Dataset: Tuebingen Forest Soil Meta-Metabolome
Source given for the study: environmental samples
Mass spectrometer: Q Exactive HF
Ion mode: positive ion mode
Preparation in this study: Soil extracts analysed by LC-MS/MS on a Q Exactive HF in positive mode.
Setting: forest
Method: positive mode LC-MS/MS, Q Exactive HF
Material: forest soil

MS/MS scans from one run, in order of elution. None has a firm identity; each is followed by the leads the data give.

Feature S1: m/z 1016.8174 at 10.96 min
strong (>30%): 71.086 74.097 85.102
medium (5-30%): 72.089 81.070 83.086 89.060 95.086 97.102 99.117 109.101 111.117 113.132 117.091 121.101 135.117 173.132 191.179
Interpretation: By mass alone: 117.091 C6H13O2+, 99.117 C7H15+, 97.102 C7H13+, 95.086 C7H11+, 89.060 C4H9O2+, 85.102 C6H13+, 74.097 C4H12N+, 71.086 C5H11+. No formula scored well. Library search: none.

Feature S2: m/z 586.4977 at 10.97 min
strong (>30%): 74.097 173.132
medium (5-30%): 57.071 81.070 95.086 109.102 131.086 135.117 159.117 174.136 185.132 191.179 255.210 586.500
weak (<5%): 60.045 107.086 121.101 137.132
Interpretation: By mass alone: 173.132 C13H17+, 159.117 C12H15+, 135.117 C10H15+, 131.086 C10H11+, 109.102 C8H13+, 95.086 C7H11+, 81.070 C6H9+, 74.097 C4H12N+. Candidate ion formulas, none certain: C41H64NO+ (score 0.81, explains 83%). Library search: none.

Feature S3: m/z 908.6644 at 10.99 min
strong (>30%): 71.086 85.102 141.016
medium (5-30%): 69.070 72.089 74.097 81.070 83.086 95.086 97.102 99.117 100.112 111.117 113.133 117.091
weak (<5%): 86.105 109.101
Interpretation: By mass alone: 100.112 C6H14N+, 99.117 C7H15+, 97.102 C7H13+, 85.102 C6H13+, 83.086 C6H11+, 74.097 C4H12N+, 71.086 C5H11+, 69.070 C5H9+. No formula scored well. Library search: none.

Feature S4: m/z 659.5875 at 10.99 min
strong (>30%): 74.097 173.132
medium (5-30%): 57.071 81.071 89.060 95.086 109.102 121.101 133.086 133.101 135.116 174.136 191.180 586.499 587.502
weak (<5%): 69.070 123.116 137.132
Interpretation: By mass alone: 173.132 C13H17+, 109.102 C8H13+, 95.086 C7H11+, 89.060 C4H9O2+, 74.097 C4H12N+. Candidate ion formulas, none certain: C45H75N2O+ (score 0.27, explains 56%). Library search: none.

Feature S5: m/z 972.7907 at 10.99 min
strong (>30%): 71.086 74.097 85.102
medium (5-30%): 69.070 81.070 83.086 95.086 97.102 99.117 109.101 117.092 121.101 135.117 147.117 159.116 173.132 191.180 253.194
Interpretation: By mass alone: 173.132 C13H17+, 117.092 C6H13O2+, 109.101 C8H13+, 95.086 C7H11+, 85.102 C6H13+, 83.086 C6H11+, 74.097 C4H12N+, 71.086 C5H11+. No formula scored well. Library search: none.

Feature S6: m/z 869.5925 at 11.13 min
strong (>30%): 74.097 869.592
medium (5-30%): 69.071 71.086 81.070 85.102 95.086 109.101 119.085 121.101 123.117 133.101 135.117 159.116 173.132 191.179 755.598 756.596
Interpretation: By mass alone: 135.117 C10H15+, 123.117 C9H15+, 119.085 C9H11+, 109.101 C8H13+, 95.086 C7H11+, 81.070 C6H9+, 74.097 C4H12N+, 71.086 C5H11+. No formula scored well. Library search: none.

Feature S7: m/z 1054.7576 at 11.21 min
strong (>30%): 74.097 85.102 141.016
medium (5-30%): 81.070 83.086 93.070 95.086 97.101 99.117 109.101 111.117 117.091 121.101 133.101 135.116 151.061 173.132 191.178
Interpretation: By mass alone: 117.091 C6H13O2+, 99.117 C7H15+, 97.101 C7H13+, 95.086 C7H11+, 85.102 C6H13+, 83.086 C6H11+, 81.070 C6H9+, 74.097 C4H12N+. No formula scored well. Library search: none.

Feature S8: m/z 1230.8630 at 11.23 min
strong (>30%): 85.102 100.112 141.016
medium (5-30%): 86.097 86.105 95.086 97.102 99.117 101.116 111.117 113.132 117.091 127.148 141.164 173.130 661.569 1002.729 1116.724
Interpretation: By mass alone: 117.091 C6H13O2+, 113.132 C8H17+, 111.117 C8H15+, 100.112 C6H14N+, 99.117 C7H15+, 97.102 C7H13+, 86.097 C5H12N+, 85.102 C6H13+. Possible markers: 86.097 (leucine or isoleucine immonium). No formula scored well. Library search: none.

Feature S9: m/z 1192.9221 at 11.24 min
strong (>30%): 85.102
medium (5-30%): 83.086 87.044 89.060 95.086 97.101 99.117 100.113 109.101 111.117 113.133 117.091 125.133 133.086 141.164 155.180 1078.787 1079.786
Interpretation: By mass alone: 117.091 C6H13O2+, 113.133 C8H17+, 111.117 C8H15+, 99.117 C7H15+, 97.101 C7H13+, 89.060 C4H9O2+, 85.102 C6H13+, 83.086 C6H11+. Possible markers: 89.060 (polyethylene glycol unit). No formula scored well. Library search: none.

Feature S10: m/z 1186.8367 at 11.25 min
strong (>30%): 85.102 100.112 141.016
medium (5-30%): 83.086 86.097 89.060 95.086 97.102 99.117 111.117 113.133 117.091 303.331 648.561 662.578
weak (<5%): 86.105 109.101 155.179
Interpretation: By mass alone: 117.091 C6H13O2+, 113.133 C8H17+, 100.112 C6H14N+, 99.117 C7H15+, 97.102 C7H13+, 86.097 C5H12N+, 85.102 C6H13+, 83.086 C6H11+. Possible markers: 86.097 (leucine or isoleucine immonium). No formula scored well. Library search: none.

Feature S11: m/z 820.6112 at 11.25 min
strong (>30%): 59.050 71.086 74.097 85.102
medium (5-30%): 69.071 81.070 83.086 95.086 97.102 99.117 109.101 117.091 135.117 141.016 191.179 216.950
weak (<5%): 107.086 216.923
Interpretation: By mass alone: 99.117 C7H15+, 97.102 C7H13+, 95.086 C7H11+, 85.102 C6H13+, 83.086 C6H11+, 81.070 C6H9+, 74.097 C4H12N+, 71.086 C5H11+. No formula scored well. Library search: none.

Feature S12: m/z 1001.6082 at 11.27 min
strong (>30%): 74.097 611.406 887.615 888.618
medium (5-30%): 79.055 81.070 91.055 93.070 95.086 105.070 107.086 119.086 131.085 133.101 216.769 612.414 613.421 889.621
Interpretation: By mass alone: 119.086 C9H11+, 107.086 C8H11+, 105.070 C8H9+, 95.086 C7H11+, 93.070 C7H9+, 91.055 C7H7+, 81.070 C6H9+, 74.097 C4H12N+. Possible markers: 91.055 (benzyl or tropylium). No formula scored well. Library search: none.

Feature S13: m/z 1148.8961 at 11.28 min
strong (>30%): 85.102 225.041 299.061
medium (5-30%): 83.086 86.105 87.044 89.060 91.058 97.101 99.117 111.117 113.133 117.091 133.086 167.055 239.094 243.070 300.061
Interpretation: By mass alone: 117.091 C6H13O2+, 113.133 C8H17+, 111.117 C8H15+, 99.117 C7H15+, 97.101 C7H13+, 89.060 C4H9O2+, 85.102 C6H13+, 83.086 C6H11+. Possible markers: 89.060 (polyethylene glycol unit). No formula scored well. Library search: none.

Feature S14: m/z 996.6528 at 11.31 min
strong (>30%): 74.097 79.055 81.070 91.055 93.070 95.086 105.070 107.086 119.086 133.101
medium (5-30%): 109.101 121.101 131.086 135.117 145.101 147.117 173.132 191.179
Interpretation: By mass alone: 119.086 C9H11+, 105.070 C8H9+, 95.086 C7H11+, 93.070 C7H9+, 91.055 C7H7+, 81.070 C6H9+, 79.055 C6H7+, 74.097 C4H12N+. Possible markers: 91.055 (benzyl or tropylium). No formula scored well. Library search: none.

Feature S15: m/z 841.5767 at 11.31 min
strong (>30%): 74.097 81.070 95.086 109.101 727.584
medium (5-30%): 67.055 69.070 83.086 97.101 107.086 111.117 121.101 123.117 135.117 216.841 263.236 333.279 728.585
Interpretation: By mass alone: 123.117 C9H15+, 109.101 C8H13+, 97.101 C7H13+, 95.086 C7H11+, 83.086 C6H11+, 81.070 C6H9+, 74.097 C4H12N+, 69.070 C5H9+. No formula scored well. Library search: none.

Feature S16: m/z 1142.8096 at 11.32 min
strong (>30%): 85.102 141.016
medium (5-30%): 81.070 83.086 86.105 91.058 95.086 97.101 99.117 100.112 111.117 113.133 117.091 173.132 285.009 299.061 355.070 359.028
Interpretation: By mass alone: 117.091 C6H13O2+, 113.133 C8H17+, 111.117 C8H15+, 100.112 C6H14N+, 99.117 C7H15+, 97.101 C7H13+, 85.102 C6H13+, 83.086 C6H11+. No formula scored well. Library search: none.

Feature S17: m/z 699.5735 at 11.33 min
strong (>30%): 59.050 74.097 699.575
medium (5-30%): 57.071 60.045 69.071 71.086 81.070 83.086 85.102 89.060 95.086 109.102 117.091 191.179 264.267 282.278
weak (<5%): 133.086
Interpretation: Likely formula C39H80O8 ([M+Na]+, ion C39H80NaO8+). Likely class: Organooxygen compounds. Another ion of the same compound would help confirm this.

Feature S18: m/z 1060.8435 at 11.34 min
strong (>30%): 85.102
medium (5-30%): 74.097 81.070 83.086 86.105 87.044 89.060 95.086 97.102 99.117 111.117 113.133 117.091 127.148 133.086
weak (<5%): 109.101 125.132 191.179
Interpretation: By mass alone: 117.091 C6H13O2+, 111.117 C8H15+, 99.117 C7H15+, 97.102 C7H13+, 89.060 C4H9O2+, 85.102 C6H13+, 83.086 C6H11+, 74.097 C4H12N+. Possible markers: 89.060 (polyethylene glycol unit). No formula scored well. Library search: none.

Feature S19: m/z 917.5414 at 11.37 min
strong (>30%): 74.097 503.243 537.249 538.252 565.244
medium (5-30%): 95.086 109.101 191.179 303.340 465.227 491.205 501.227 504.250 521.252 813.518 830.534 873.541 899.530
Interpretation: By mass alone: 109.101 C8H13+, 95.086 C7H11+, 74.097 C4H12N+. No formula scored well. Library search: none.

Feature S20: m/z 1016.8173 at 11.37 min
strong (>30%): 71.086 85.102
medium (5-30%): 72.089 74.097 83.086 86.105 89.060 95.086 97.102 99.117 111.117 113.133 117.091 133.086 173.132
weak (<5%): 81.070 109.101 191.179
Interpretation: By mass alone: 117.091 C6H13O2+, 111.117 C8H15+, 99.117 C7H15+, 97.102 C7H13+, 89.060 C4H9O2+, 85.102 C6H13+, 74.097 C4H12N+, 71.086 C5H11+. Possible markers: 89.060 (polyethylene glycol unit). No formula scored well. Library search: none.

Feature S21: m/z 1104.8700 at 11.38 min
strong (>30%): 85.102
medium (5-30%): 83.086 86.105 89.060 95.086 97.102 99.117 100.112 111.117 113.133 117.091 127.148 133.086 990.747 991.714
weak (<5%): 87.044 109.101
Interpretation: By mass alone: 117.091 C6H13O2+, 113.133 C8H17+, 111.117 C8H15+, 99.117 C7H15+, 97.102 C7H13+, 89.060 C4H9O2+, 85.102 C6H13+, 83.086 C6H11+. Possible markers: 89.060 (polyethylene glycol unit). No formula scored well. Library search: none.

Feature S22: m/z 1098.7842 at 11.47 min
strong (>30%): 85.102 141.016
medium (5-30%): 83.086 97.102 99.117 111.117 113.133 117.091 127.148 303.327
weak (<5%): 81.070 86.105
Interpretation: By mass alone: 127.148 C9H19+, 117.091 C6H13O2+, 113.133 C8H17+, 111.117 C8H15+, 99.117 C7H15+, 97.102 C7H13+, 85.102 C6H13+, 83.086 C6H11+. No formula scored well. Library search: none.

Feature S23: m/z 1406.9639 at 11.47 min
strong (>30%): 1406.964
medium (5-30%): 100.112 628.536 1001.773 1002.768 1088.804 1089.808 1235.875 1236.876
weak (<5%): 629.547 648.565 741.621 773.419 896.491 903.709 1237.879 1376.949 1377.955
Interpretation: By mass alone: 100.112 C6H14N+. No formula scored well. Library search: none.

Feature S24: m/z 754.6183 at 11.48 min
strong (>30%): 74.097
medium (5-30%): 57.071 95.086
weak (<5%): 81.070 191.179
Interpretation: By mass alone: 95.086 C7H11+, 74.097 C4H12N+. Candidate ion formulas, none certain: C44H84NO8+ (score 0.81, explains 84%). If right, neutral C44H83NO8, [M+H]+. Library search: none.

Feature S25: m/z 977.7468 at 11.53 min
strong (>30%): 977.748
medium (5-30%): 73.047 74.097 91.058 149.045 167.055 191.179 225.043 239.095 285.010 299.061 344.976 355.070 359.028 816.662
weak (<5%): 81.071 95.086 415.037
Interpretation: Likely siloxane background ion.
